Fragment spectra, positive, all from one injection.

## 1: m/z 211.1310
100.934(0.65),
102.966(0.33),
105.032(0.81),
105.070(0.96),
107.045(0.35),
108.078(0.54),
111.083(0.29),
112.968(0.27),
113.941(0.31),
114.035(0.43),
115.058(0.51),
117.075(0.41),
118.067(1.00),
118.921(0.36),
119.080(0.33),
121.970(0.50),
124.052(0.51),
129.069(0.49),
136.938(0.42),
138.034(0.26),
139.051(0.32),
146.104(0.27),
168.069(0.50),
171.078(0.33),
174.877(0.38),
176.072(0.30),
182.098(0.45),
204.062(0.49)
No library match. No formula scored well. Fragments with one fitting formula: 105.070 C8H9+. Observed at 1138 s.

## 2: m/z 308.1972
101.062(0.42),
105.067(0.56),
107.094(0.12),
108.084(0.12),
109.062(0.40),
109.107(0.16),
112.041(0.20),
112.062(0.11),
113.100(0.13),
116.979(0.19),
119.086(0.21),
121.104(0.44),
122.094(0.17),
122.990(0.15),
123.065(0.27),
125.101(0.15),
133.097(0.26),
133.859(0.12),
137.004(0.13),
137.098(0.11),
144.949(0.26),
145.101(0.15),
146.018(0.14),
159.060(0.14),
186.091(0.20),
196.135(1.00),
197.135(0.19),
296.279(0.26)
Best ion formula, uncertain: C16H26N3O3+. Some main peaks are unassigned, so the spectrum may be mixed. Observed at 1160 s.

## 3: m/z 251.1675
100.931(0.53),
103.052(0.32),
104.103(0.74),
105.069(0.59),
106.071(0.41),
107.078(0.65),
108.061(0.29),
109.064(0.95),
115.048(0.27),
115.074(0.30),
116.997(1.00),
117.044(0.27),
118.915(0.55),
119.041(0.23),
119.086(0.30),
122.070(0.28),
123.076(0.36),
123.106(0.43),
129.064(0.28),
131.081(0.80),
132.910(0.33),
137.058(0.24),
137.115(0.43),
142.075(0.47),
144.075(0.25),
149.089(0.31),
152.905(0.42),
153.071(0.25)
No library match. No formula scored well. Observed at 1142 s.

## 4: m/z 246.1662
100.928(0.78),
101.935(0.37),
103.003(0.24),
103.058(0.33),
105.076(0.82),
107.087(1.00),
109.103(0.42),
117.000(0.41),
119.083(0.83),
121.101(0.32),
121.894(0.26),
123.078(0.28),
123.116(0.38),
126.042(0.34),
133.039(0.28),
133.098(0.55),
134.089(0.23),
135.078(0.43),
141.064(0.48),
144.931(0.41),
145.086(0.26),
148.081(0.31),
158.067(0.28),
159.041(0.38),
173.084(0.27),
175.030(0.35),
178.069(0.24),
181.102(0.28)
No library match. No formula scored well. Observed at 1130 s.

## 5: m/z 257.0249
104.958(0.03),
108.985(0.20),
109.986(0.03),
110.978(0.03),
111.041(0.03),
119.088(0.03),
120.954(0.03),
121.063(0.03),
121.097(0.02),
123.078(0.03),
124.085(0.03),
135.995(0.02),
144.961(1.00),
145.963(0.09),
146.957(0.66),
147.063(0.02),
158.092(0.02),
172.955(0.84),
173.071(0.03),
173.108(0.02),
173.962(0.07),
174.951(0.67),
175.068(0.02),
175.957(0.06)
Reads as inorganic or metal-containing ion. Confidence 0.80. Observed at 1128 s.

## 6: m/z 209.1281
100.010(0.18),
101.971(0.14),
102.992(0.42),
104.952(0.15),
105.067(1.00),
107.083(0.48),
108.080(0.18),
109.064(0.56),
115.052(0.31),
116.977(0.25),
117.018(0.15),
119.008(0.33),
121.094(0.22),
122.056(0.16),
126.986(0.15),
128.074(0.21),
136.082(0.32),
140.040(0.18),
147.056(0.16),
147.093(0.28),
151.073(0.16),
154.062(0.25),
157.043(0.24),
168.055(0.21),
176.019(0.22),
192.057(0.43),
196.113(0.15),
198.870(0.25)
Best ion formula, uncertain: C11H17N2O2+. A better scan would help confirm this. Some main peaks are unassigned, so the spectrum may be mixed. Observed at 1150 s.

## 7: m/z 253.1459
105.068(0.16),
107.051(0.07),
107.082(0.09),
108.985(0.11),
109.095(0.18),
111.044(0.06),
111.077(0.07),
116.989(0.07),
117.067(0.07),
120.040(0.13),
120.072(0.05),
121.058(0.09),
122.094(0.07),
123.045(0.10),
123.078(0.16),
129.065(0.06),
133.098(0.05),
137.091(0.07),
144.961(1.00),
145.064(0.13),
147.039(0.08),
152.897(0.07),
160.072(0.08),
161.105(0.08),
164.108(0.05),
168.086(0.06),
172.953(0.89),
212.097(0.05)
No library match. No formula scored well. Fragments with one fitting formula: 123.045 C7H7O2+. Observed at 1147 s.

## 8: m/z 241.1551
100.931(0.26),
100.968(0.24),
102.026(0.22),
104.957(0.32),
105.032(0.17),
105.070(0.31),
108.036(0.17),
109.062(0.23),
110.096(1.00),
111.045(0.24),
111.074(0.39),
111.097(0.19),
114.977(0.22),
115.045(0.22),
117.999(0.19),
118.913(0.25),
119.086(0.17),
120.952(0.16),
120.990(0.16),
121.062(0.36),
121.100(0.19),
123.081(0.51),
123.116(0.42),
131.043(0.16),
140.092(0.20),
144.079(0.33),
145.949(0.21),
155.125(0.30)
Best ion formula, uncertain: C12H21N2O3+. Some main peaks are unassigned, so the spectrum may be mixed. Observed at 1132 s.

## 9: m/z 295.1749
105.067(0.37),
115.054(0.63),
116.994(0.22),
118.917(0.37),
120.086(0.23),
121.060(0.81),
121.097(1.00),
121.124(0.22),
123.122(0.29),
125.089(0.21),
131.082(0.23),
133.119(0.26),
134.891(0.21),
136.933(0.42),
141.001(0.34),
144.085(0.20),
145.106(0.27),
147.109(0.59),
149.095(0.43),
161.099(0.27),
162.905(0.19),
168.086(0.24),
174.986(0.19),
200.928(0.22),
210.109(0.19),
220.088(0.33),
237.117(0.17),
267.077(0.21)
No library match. No formula scored well. Fragments with one fitting formula: 131.082 C5H11N2O2+, 121.097 C4H13N2O2+. Observed at 1144 s.

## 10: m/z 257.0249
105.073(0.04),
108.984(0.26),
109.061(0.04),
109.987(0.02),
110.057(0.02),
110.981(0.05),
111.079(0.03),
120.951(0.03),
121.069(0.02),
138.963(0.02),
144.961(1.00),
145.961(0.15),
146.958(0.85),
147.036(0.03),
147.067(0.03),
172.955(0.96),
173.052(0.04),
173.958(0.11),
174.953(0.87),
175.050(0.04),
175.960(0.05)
Reads as inorganic or metal-containing ion. Confidence 0.80. Observed at 1155 s.

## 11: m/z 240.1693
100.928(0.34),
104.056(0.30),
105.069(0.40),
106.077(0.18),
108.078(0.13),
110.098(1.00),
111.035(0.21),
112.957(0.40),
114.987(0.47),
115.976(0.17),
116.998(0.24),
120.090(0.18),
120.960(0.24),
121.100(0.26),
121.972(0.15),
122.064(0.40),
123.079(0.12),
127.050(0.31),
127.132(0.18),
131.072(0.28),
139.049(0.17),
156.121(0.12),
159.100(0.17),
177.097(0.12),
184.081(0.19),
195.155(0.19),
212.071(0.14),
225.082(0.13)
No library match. No formula scored well. Fragments with one fitting formula: 127.050 C5H7N2O2+, 105.069 C8H9+. Observed at 1125 s.

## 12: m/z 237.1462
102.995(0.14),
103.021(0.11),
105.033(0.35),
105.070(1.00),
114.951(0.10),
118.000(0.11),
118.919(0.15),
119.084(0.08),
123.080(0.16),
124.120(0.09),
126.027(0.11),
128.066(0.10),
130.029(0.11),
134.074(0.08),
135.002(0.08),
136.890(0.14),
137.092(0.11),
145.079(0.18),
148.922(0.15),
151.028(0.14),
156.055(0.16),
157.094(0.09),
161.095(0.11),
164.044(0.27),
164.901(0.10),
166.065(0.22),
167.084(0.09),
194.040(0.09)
Best ion formula, uncertain: C12H22NaO3+. Observed at 1159 s.

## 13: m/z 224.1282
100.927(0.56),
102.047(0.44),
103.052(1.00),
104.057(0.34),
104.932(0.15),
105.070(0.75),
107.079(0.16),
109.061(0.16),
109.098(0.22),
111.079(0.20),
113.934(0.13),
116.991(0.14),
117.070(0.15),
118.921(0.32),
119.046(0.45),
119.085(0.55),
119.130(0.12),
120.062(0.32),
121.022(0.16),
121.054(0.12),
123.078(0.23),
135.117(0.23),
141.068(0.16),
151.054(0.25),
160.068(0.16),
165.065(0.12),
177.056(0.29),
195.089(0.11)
Best ion formula, uncertain: C12H18NO3+. Some main peaks are unassigned, so the spectrum may be mixed. Observed at 1137 s.

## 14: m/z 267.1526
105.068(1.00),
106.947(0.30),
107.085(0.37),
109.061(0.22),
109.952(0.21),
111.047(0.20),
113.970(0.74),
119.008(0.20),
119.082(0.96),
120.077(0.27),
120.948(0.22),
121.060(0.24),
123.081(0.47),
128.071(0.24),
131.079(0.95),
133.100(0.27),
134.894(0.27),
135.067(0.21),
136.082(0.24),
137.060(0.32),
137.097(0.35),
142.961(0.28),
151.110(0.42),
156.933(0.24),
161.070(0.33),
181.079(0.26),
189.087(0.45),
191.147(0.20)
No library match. No formula scored well. Fragments with one fitting formula: 137.097 C9H13O+, 107.085 C8H11+. Observed at 1140 s.

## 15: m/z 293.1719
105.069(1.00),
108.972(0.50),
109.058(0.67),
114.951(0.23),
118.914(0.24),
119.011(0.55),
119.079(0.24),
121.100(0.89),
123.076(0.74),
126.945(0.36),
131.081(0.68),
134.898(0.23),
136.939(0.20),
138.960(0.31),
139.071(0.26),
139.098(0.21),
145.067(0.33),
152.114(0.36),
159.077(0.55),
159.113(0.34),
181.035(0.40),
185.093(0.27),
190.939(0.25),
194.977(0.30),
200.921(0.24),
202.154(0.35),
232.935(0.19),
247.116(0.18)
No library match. No formula scored well. Fragments with one fitting formula: 139.098 C6H11N4+, 131.081 C5H11N2O2+. Observed at 1149 s.

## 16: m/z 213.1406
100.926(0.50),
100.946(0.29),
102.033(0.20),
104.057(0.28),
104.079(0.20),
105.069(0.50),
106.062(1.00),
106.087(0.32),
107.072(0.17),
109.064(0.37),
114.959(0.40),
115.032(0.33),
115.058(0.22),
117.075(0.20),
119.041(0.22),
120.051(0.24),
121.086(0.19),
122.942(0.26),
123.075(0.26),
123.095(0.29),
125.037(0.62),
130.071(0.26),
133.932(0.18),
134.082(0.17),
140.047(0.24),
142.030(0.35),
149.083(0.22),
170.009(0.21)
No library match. No formula scored well. Observed at 1151 s.

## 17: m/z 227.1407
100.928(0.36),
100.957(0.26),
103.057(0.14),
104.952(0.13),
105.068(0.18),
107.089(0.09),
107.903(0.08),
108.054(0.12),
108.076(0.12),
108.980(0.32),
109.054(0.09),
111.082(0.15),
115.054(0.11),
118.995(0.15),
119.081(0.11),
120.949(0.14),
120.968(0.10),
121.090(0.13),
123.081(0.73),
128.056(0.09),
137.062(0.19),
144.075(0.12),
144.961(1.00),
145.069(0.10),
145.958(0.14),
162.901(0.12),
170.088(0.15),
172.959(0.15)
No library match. No formula scored well. Fragments with one fitting formula: 119.081 C4H11N2O2+, 115.054 C9H7+. Observed at 1157 s.

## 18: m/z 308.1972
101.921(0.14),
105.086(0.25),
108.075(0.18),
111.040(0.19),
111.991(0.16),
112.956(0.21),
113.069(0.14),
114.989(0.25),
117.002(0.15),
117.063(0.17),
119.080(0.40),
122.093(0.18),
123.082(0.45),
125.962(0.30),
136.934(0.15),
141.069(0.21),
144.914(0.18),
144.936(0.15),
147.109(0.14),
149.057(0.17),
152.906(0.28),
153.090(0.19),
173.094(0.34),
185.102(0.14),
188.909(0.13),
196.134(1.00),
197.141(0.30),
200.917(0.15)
Best ion formula, uncertain: C16H26N3O3+. Some main peaks are unassigned, so the spectrum may be mixed. Observed at 1126 s.

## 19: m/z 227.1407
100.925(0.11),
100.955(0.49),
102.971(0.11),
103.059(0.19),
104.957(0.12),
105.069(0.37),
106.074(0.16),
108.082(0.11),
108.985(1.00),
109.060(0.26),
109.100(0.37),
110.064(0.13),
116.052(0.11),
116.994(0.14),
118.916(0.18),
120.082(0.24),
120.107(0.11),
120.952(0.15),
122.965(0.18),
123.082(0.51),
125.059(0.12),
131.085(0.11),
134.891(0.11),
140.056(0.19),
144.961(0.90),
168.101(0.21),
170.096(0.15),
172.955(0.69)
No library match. No formula scored well. Fragments with one fitting formula: 120.082 C8H10N+, 105.069 C8H9+. Observed at 1124 s.

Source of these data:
Listed for the study as a whole: rat, mouse
Acquired on: 6530 QTOF/MS
Preparation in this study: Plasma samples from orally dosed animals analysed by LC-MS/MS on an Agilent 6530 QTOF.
Material: plasma
Time: 1 h
Dataset: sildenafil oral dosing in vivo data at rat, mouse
